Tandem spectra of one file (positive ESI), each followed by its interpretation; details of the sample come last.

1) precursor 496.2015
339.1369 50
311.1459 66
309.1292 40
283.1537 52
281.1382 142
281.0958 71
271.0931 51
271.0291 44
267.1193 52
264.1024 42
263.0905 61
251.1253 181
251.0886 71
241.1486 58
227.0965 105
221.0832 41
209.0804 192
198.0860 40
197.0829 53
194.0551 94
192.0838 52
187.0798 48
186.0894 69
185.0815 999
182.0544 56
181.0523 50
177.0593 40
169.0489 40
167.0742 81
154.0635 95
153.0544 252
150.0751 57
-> Likely Kelampayoside A, COc1cc(OC2OC(COC3OCC(O)(CO)C3O)C(O)C(O)C2O)cc(OC)c1OC or a close isomer (C20H30O13, [M+NH4]+). RT = 2.2 min.
Chance of each structure for C20H30O13 [M+NH4]+: Kelampayoside A, COc1cc(OC2OC(COC3OCC(O)(CO)C3O)C(O)C(O)C2O)cc(OC)c1OC, p=0.25; COc1cc(OC2OC(COC3OCC(O)C(O)C3O)C(O)C(O)C2O)cc(OC)c1OC, p=0.09; COc1cc(OC2OC(COC3OC(CO)C(O)C3O)C(O)C(O)C2O)cc(OC)c1OC, p=0.05; none of these, p=0.61
Peaks: 150.0751: C5H12NO4+; 153.0544: C8H9O3+; 169.0489: C8H9O4+; 185.0815: C9H13O4+; 209.0804: C11H13O4+; 263.0905: C14H15O5+; 264.1024: C17H14NO2+; 271.0291: C7H11O11+; 281.1382: C15H21O5+; 283.1537: C15H23O5+

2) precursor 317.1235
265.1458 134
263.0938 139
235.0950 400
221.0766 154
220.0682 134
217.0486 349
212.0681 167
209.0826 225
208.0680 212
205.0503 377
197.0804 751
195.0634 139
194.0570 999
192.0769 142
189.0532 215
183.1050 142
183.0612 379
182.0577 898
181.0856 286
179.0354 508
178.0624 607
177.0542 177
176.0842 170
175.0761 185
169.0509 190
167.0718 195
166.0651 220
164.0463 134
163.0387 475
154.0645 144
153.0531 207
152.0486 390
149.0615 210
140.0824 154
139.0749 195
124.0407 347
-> Ion formula probably C15H17N4O4+. The call may need more than this one scan. RT = 2.3 min.
Peaks: 139.0749: C8H11O2+; 140.0824: C6H10N3O+; 152.0486: C11H6N+; 153.0531: C6H7N3O2+•; 154.0645: C11H8N+; 163.0387: C9H7O3+; 164.0463: C7H6N3O2+; 166.0651: C12H8N+; 169.0509: C9H5N4+; 175.0761: C11H11O2+; 176.0842: C11H12O2+•; 177.0542: C10H9O3+; 178.0624: C10H10O3+•; 181.0856: C10H13O3+; 183.1050: C13H13N+•; 189.0532: C9H7N3O2+•; 192.0769: C9H10N3O2+; 194.0570: C8H8N3O3+; 197.0804: C10H13O4+; 209.0826: C12H9N4+; 212.0681: C11H8N4O+•; 217.0486: C12H9O4+; 235.0950: C11H13N3O3+•; 263.0938: C15H11N4O+

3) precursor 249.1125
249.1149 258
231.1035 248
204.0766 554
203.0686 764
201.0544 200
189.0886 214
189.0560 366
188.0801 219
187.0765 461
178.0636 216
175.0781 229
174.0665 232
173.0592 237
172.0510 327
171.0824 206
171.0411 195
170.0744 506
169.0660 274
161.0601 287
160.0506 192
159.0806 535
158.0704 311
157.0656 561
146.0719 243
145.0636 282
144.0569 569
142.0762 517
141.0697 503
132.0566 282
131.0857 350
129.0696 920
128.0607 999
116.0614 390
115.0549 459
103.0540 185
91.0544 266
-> Ion formula C14H17O4+; adduct and structure open. RT = 2.7 min.
Peaks: 91.0544: C7H7+; 103.0540: C8H7+; 115.0549: C9H7+; 116.0614: C9H8+•; 129.0696: C10H9+; 131.0857: C10H11+; 132.0566: C9H8O+•; 141.0697: C11H9+; 144.0569: C10H8O+•; 146.0719: C10H10O+•; 157.0656: C11H9O+; 159.0806: C11H11O+; 161.0601: C10H9O2+; 169.0660: C12H9O+; 172.0510: C11H8O2+•; 173.0592: C11H9O2+; 174.0665: C11H10O2+•; 178.0636: C10H10O3+•; 187.0765: C12H11O2+; 189.0560: C11H9O3+; 201.0544: C12H9O3+; 249.1149: precursor

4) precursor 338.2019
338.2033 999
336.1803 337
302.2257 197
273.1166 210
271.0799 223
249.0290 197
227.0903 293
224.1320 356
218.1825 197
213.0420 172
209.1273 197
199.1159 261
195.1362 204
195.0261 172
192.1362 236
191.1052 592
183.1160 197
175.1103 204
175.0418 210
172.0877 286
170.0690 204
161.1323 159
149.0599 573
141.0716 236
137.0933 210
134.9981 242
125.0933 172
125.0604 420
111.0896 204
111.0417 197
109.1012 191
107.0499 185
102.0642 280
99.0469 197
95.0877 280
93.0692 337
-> Losses from the precursor: HCl to 302.2257. Small ions: 125.0604 C7H9O2+, 109.1012 C8H13+, 107.0499 C7H7O+, 93.0692 C7H9+. RT = 3.6 min

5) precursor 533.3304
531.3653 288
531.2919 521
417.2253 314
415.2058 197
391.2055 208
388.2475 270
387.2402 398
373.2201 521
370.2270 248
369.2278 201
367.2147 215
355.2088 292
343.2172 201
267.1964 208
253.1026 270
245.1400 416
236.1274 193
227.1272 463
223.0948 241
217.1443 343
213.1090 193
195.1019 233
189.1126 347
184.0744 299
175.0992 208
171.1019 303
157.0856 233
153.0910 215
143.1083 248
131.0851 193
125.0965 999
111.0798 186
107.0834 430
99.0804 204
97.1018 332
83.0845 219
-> Ion formula probably C27H49O10+. RT = 4.8 min.
Peaks: 97.1018: C7H13+; 99.0804: C6H11O+; 111.0798: C7H11O+; 125.0965: C8H13O+; 131.0851: C10H11+; 153.0910: C9H13O2+; 157.0856: C8H13O3+; 171.1019: C9H15O3+; 189.1126: C9H17O4+; 195.1019: C11H15O3+; 217.1443: C11H21O4+; 227.1272: C12H19O4+; 245.1400: C12H21O5+; 253.1026: C20H13+; 267.1964: C16H27O3+; 369.2278: C20H33O6+; 373.2201: C19H33O7+; 387.2402: C20H35O7+; 417.2253: C24H33O6+

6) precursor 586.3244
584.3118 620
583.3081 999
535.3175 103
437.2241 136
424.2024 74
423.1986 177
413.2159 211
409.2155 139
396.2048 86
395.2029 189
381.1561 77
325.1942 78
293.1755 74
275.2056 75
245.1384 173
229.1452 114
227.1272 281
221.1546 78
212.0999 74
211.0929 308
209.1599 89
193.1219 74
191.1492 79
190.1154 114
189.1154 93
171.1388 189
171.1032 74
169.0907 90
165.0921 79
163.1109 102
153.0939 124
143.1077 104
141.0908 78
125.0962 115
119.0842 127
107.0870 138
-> Small ions: 171.1388 C10H19O2+, 165.0921 C10H13O2+, 143.1077 C8H15O2+. RT = 5.0 min

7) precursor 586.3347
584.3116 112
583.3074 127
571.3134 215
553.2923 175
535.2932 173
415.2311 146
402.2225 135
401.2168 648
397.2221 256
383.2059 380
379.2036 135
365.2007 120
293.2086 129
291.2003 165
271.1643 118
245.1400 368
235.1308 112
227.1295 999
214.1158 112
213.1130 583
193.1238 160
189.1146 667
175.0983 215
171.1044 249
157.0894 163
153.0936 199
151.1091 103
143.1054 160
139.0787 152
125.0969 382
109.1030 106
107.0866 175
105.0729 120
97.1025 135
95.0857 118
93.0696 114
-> Small ions: 125.0969 C8H13O+, 107.0866 C8H11+, 95.0857 C7H11+, 93.0696 C7H9+. RT = 5.1 min

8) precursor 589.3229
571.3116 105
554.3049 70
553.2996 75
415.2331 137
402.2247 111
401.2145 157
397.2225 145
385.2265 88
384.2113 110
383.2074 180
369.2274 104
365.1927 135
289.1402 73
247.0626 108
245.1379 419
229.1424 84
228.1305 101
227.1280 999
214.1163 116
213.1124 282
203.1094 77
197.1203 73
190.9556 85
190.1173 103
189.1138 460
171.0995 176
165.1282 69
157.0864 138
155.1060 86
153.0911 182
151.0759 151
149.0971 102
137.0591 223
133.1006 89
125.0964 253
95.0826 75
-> Ion formula probably C29H49O12+. Another ion of the same compound would help confirm this. RT = 5.2 min.
Peaks: 125.0964: C8H13O+; 133.1006: C10H13+; 137.0591: C8H9O2+; 149.0971: C10H13O+; 151.0759: C9H11O2+; 153.0911: C9H13O2+; 155.1060: C9H15O2+; 157.0864: C8H13O3+; 165.1282: C11H17O+; 213.1124: C11H17O4+; 227.1280: C12H19O4+; 229.1424: C12H21O4+; 245.1379: C12H21O5+; 369.2274: C20H33O6+; 383.2074: C20H31O7+; 397.2225: C21H33O7+; 401.2145: C20H33O8+; 402.2247: C20H34O8+•; 415.2331: C21H35O8+; 553.2996: C29H45O10+; 571.3116: C29H47O11+

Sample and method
Organism or sample type: Homo sapiens
Acquired on: maXis
Treatment: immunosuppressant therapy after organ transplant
Time: lab visit
Clinical group: transplant recipients, chronic illness
Method: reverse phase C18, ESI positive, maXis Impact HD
Extract: methanol 100%
Material: hand skin swab
Side: Right
Title: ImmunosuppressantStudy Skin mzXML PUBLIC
